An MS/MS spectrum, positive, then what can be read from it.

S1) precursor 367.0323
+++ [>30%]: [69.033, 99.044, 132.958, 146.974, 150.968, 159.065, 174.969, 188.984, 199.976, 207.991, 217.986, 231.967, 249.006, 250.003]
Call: Small ions: 159.065 C7H11O4+, 99.044 C5H7O2+, 69.033 C4H5O+. Elutes at 0.4 min.

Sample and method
Source: Alternaria
Mass spectrometer: Q Exactive
Study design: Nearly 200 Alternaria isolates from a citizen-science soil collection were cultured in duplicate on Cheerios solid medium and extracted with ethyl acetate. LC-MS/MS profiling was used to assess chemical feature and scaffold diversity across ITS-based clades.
Extract: ethyl acetate
Time: 3 weeks
Material: fungal culture extract
Method: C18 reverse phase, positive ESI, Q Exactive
Dataset: Chemical and Genetic Fungal Diversity
